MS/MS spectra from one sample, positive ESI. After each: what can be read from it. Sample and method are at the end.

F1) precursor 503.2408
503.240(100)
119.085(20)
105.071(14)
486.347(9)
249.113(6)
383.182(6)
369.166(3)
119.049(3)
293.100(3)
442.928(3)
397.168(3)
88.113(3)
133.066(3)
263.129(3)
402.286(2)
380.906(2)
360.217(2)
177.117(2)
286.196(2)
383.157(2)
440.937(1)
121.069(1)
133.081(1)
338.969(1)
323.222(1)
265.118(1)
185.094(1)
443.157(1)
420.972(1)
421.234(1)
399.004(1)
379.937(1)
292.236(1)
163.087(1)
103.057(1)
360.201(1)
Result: Fragments with one fitting formula: 119.085 C9H11+, 105.071 C8H9+, 88.113 C5H14N+. No confident formula. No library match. Observed at 1.6 min.

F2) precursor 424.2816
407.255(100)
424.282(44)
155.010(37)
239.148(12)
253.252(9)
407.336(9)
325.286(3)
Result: Neutral losses: NH3 to 407.255. Candidate ion formulas, none certain: C20H43NO6P+, score 0.71; C25H39NNaO3+, score 0.25. Assuming C20H43NO6P+: main product ions: 407.255 C20H40O6P+, 253.252 C17H33O+, 155.010 C3H8O5P+. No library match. Observed at 1.8 min.

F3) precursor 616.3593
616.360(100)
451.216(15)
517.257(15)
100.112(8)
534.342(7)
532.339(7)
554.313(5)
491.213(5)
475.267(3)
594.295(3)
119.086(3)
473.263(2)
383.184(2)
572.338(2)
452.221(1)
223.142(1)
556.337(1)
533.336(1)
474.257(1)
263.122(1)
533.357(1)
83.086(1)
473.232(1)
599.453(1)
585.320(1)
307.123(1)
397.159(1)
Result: Fragments with one fitting formula: 119.086 C9H11+, 100.112 C6H14N+, 83.086 C6H11+. No confident formula. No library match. Observed at 1.8 min.

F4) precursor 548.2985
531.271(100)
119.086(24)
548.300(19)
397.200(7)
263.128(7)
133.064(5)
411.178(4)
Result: Likely formula C33H38O6 ([M+NH4]+, ion C33H42NO6+). Confidence 0.90. Observed at 2.2 min.
Peak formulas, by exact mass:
548.300 = C33H42NO6+ precursor
531.271 = C33H39O6+
411.178 = C24H27O6+
397.200 = C24H29O5+
263.128 = C15H19O4+
133.064 = C9H9O+
119.086 = C9H11+

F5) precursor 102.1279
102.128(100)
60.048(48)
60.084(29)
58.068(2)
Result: Ion formula probably C6H16N+. Observed at 2.2 min.

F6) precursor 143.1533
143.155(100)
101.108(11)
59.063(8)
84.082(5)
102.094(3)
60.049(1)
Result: Likely formula C8H18N2 ([M+H]+, ion C8H19N2+). Class: Organonitrogen compounds. Confidence 0.87. Observed at 2.2 min.
Peak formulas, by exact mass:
143.155 = C8H19N2+ precursor
101.108 = C5H13N2+
84.082 = C5H10N+
Candidates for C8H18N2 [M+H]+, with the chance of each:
N,N'-di(propan-2-yl)ethene-1,2-diamine, CC(C)NC=CNC(C)C, p=0.06
N,N'-di(propan-2-yl)ethanimidamide, CC(=NC(C)C)NC(C)C, p=0.06
other, p=0.88

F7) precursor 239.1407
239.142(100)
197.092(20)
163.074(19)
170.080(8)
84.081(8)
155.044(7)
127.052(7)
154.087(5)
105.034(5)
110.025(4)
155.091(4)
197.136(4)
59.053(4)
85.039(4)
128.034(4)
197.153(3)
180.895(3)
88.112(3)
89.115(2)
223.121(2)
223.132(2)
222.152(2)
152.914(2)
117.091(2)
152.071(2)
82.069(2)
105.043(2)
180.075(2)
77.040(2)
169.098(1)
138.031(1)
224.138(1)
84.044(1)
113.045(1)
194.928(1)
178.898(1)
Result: Fragments with one fitting formula: 88.112 C5H14N+, 85.039 C3H5N2O+, 84.081 C5H10N+, 77.040 C6H5+. No confident formula. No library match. Observed at 2.3 min.

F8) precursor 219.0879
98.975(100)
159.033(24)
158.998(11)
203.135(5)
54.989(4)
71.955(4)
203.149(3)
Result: Likely metal adduct ion. Confidence 0.71. Observed at 2.3 min.

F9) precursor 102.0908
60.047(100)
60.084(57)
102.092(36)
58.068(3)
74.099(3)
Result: Ion formula probably C5H12NO+. Observed at 2.4 min.

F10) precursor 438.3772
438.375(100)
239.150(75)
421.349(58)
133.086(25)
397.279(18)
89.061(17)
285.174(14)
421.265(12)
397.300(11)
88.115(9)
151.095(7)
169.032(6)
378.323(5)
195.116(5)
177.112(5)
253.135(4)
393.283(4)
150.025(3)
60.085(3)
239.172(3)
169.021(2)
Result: The ion is C23H52NO6+. A better scan would help confirm this. Observed at 2.4 min.

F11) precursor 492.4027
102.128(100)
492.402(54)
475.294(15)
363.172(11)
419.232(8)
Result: Ion formula probably C28H55NNaO4+. Another ion of the same compound would help confirm this. Confidence 0.85. Observed at 2.4 min.
Peak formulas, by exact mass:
492.402 = C28H55NNaO4+ precursor
102.128 = C6H16N+

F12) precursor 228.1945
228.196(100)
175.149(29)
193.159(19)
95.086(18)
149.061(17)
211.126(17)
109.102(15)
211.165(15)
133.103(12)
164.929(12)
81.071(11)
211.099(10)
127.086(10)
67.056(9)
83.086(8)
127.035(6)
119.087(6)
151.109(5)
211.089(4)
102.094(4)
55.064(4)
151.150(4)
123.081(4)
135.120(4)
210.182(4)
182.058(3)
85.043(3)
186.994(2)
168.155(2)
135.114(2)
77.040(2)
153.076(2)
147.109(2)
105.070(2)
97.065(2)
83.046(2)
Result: The ion is C13H26NO2+. Observed at 2.4 min.

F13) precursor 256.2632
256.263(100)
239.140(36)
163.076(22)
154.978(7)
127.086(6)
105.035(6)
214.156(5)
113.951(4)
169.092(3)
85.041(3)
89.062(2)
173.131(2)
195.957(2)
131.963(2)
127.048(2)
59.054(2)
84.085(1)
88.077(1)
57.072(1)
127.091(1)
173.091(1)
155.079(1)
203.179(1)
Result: Ion formula probably C16H34NO+. Observed at 2.4 min.

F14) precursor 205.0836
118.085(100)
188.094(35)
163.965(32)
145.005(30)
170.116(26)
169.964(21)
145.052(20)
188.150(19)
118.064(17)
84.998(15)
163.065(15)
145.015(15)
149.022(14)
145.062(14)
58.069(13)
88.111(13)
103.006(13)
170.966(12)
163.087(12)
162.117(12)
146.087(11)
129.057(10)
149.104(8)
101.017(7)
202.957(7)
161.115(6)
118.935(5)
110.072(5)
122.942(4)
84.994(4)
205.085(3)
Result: Neutral losses: C4H8 to 149.022, C2H4O2 to 145.062. Fragments with one fitting formula: 88.111 C5H14N+. No confident formula. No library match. Observed at 2.5 min.

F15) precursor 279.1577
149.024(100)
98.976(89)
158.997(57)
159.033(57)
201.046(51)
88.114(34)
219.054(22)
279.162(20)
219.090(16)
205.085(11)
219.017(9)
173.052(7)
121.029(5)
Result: Likely calcium adduct ion: CaC10H27N2O4+. Confidence 0.73. Observed at 2.5 min.

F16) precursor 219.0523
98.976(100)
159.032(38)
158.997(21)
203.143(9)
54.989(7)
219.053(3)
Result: Likely metal adduct ion. Confidence 0.60. Observed at 2.5 min.

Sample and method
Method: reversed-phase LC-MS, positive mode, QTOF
Run type: standard
Material: lipid standards
Title: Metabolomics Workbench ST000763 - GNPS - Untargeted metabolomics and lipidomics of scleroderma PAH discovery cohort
